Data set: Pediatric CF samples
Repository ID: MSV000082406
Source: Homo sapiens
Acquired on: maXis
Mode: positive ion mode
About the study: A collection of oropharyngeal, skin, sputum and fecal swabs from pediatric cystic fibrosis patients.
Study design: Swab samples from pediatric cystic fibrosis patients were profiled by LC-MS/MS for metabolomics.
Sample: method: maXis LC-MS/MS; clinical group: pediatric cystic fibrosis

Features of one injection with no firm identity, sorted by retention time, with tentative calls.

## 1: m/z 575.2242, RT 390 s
# WEAK (<5%)
133.0835	150.0670	339.1084
# MEDIUM (5-25%)
262.1112	338.1083
# STRONG (25-60%)
261.1078 [C13H18NaO4+]
# VERY STRONG (>60%)
337.1031 [C18H18NaO5+]
What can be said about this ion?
Best ion formula, uncertain: C31H36NaO9+.

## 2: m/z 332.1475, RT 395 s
# WEAK (<5%)
215.0229
# MEDIUM (5-25%)
106.0374	121.0283 [C7H5O2+]	150.0628	165.0549 [C9H9O3+ (C9H13NO2 lost)]
# VERY STRONG (>60%)
105.0339 [C7H5O+ benzoyl]	149.0593 [C9H9O2+ (C9H13NO3 lost)]
Identity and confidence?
Likely Diethylene glycol dibenzoate, O=C(OCCOCCOC(=O)c1ccccc1)c1ccccc1 (C18H18O5, [M+NH4]+). A better scan would help confirm this.
Possible structures for C18H18O5 [M+NH4]+ (probability): Diethylene glycol dibenzoate, O=C(OCCOCCOC(=O)c1ccccc1)c1ccccc1: 73%; something else: 27%

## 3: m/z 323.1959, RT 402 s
# WEAK (<5%)
98.9861	105.0800	109.0417	199.0450	215.0245
# MEDIUM (5-25%)
109.0049 [C2H6O3P+]	138.0043	155.0105 [C3H8O5P+ (C12H24 lost)]
# VERY STRONG (>60%)
136.9989 [C3H6O4P+ (C12H26O lost)]
What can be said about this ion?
Likely formula C15H31O5P ([M+H]+, ion C15H32O5P+). Likely class: Organic phosphonic acids and derivatives.
Possible structures for C15H31O5P [M+H]+ (probability): butyl 3-dibutoxyphosphorylpropanoate, CCCCOC(=O)CCP(=O)(OCCCC)OCCCC: 49%; something else: 51%

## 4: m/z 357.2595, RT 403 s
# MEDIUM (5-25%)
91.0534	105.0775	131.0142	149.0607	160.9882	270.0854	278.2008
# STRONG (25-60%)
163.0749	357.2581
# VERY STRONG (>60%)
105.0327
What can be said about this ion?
Small ions: 91.0534 C7H7+. Commonly read as 91.0534 (benzyl or tropylium), though other structures fit. Formula: undetermined. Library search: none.

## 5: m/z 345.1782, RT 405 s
# MEDIUM (5-25%)
91.0526	106.0354	109.0321	109.0640 [C7H9O+]	150.0606	164.0764
# STRONG (25-60%)
119.0497 [C8H7O+]
# VERY STRONG (>60%)
105.0333 [C7H5O+]	149.0591 [C9H9O2+ (C6H22NaO3P lost)]	163.0733
What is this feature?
Best ion formula, uncertain: C15H31NaO5P+. This ion alone may not settle the call.

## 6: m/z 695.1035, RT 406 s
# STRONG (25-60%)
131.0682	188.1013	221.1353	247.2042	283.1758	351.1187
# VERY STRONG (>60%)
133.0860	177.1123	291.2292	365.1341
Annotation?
Small ions: 133.0860 C6H13O3+. Commonly read as 133.0860 (polyethylene glycol unit), though other structures fit. Formula: undetermined. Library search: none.

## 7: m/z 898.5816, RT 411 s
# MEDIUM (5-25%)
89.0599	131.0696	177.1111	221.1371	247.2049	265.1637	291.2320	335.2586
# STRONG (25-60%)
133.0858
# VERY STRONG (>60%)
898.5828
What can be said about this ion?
Small ions: 133.0858 C6H13O3+, 89.0599 C4H9O2+. Commonly read as 133.0858 (polyethylene glycol unit), 89.0599 (polyethylene glycol unit), though other structures fit. Formula: undetermined. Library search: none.

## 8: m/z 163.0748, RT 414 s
# WEAK (<5%)
78.0446	78.0588	112.8603	115.0592
# MEDIUM (5-25%)
95.0517	106.0398
# VERY STRONG (>60%)
77.0393 [C6H5+ (C4H6O2 lost)]	105.0335 [C7H5O+ (C3H6O lost)]
Annotation?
Likely formula C10H10O2 ([M+H]+, ion C10H11O2+). A better scan would help confirm this.
Possible structures for C10H10O2 [M+H]+ (probability): Benzoylacetone, CC(=O)CC(=O)c1ccccc1: 27%; 1-(7-methoxycyclohepta-1,3,4,6-tetraen-1-yl)ethanone, COC1=CC=C=CC=C1C(C)=O: 11%; something else: 62%

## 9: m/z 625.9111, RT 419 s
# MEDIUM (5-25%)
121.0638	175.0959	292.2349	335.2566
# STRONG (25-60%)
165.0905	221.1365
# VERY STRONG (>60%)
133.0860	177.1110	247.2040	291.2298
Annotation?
Small ions: 133.0860 C6H13O3+. Commonly read as 133.0860 (polyethylene glycol unit), though other structures fit. Formula: undetermined. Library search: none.

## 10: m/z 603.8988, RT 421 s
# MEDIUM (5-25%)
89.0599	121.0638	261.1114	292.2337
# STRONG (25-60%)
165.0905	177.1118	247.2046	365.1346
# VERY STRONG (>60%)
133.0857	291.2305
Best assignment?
Small ions: 133.0857 C6H13O3+, 89.0599 C4H9O2+. Commonly read as 133.0857 (polyethylene glycol unit), 89.0599 (polyethylene glycol unit), though other structures fit. Formula: undetermined. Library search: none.

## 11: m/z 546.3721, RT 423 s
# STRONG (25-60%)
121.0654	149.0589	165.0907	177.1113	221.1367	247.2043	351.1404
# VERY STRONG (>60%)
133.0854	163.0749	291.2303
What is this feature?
Formula: undetermined. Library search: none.

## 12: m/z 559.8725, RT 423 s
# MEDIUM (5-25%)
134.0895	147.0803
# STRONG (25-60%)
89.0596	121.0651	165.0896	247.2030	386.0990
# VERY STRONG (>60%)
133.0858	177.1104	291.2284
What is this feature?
Small ions: 133.0858 C6H13O3+, 121.0651 C8H9O+, 89.0596 C4H9O2+. Commonly read as 133.0858 (polyethylene glycol unit), 89.0596 (polyethylene glycol unit), though other structures fit. Formula: undetermined. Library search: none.

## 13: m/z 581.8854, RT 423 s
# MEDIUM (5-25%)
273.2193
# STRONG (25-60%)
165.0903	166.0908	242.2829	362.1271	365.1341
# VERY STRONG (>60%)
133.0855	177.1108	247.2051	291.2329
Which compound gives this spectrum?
Small ions: 133.0855 C6H13O3+. Commonly read as 133.0855 (polyethylene glycol unit), though other structures fit. Formula: undetermined. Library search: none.

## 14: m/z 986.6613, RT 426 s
# MEDIUM (5-25%)
131.0703 [C6H11O3+]	163.0763	247.2027	335.2548	969.6296 [C49H93O18+ (NH3 lost)]	970.6379
# STRONG (25-60%)
133.0855 [C6H13O3+]	177.1103	291.2303 [C19H31O2+]
# VERY STRONG (>60%)
986.6566 [C49H96NO18+ precursor]
What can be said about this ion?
Best ion formula, uncertain: C49H96NO18+.

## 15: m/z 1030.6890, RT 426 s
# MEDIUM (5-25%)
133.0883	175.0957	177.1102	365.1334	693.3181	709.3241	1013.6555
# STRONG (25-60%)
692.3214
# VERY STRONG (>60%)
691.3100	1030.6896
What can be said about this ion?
Best ion formula, uncertain: C51H100NO19+.

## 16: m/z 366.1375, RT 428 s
# WEAK (<5%)
217.0229
# MEDIUM (5-25%)
106.0401 [C7H6O+•]	145.0259	163.0767	164.0845	215.0197	219.0148
# STRONG (25-60%)
243.0975
# VERY STRONG (>60%)
105.0336 [C7H5O+]	366.1363 [C14H24NO10+ precursor]
What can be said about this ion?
Best ion formula, uncertain: C14H24NO10+. May be an in-source fragment.

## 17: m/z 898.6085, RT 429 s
# MEDIUM (5-25%)
131.0692 [C6H11O3+]	221.1369 [C10H21O5+]	247.2035	292.2339	335.2588 [C21H35O3+]	881.5740
# STRONG (25-60%)
133.0848 [C6H13O3+]	177.1114 [C8H17O4+]	291.2294
# VERY STRONG (>60%)
898.6111 [C45H88NO16+ precursor]
Annotation?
Tentatively CCCCCCCCCc1ccc(OCCOCCOCCOCCOCCOCCOCCOCCOCCOCCOCCOCCOCCOCCOCCO)cc1 (C45H84O16, [M+NH4]+). A better scan would help confirm this.
Possible structures for C45H84O16 [M+NH4]+ (probability): CCCCCCCCCc1ccc(OCCOCCOCCOCCOCCOCCOCCOCCOCCOCCOCCOCCOCCOCCOCCO)cc1: 62%; something else: 38%

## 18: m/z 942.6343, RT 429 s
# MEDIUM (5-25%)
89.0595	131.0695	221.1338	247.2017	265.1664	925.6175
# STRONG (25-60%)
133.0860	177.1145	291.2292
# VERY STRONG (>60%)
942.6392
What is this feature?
Best ion formula, uncertain: C47H92NO17+.

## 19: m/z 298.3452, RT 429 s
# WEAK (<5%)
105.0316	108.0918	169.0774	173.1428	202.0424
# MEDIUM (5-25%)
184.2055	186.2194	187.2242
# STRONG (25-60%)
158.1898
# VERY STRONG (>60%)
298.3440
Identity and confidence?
Small ions: 158.1898 C10H24N+. Formula: undetermined. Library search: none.

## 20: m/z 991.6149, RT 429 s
# MEDIUM (5-25%)
165.0879 [C8H14NaO2+]	365.1315 [C29H17+]	645.4034 [C30H61O14+]	664.3546	693.3296 [C30H54NaO16+]	709.3148	987.6664	989.6139
# STRONG (25-60%)
691.3126 [C30H52NaO16+]
# VERY STRONG (>60%)
991.6195
Identity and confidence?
Likely formula C49H92O18 ([M+Na]+, ion C49H92NaO18+). This ion alone may not settle the call.

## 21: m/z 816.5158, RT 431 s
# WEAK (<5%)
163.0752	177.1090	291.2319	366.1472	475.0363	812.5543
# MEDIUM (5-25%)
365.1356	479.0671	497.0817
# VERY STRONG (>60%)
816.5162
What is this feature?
Best ion formula, uncertain: C46H75NO9P+. A better scan would help confirm this.

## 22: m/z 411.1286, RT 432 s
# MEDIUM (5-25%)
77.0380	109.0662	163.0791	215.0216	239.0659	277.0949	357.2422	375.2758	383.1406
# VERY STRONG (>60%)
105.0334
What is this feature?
Small ions: 77.0380 C6H5+. Formula: undetermined. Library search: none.

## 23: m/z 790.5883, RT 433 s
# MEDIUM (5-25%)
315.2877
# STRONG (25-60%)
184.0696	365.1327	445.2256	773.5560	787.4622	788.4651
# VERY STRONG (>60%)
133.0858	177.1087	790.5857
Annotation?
Small ions: 133.0858 C6H13O3+. Commonly read as 133.0858 (polyethylene glycol unit), though other structures fit. Formula: undetermined. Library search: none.

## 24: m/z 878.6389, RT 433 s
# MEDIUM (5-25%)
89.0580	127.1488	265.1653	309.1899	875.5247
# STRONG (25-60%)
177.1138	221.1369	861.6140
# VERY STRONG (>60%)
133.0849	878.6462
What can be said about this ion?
Losses from the precursor: NH3 to 861.6140. Formula: undetermined. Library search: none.

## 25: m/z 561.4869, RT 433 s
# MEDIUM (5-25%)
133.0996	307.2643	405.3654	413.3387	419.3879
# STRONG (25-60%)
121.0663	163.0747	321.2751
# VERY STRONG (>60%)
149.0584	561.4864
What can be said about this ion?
Best ion formula, uncertain: C36H65O4+.

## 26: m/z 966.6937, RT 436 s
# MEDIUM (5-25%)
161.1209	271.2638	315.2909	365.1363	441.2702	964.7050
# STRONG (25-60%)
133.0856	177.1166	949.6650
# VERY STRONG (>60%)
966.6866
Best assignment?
Losses from the precursor: NH3 to 949.6650. Small ions: 133.0856 C6H13O3+. Commonly read as 133.0856 (polyethylene glycol unit), though other structures fit. Formula: undetermined. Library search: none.

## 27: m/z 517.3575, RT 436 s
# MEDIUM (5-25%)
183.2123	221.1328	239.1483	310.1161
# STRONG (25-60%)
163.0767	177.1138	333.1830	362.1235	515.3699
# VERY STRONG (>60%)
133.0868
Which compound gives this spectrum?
Formula: undetermined. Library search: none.

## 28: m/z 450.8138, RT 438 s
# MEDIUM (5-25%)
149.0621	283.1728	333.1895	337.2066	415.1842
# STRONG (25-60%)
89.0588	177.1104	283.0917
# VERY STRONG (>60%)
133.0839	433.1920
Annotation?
Small ions: 89.0588 C4H9O2+. Commonly read as 89.0588 (polyethylene glycol unit), though other structures fit. Formula: undetermined. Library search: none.

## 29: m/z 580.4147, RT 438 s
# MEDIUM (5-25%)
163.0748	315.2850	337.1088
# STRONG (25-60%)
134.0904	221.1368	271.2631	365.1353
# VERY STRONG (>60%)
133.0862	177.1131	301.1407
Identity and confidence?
Small ions: 133.0862 C6H13O3+. Commonly read as 133.0862 (polyethylene glycol unit), though other structures fit. Formula: undetermined. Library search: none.

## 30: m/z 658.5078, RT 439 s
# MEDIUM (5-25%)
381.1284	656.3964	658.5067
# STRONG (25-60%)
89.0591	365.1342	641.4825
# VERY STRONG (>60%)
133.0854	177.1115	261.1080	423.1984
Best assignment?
Composition C33H72NO11+; not identified further. A better scan would help confirm this.
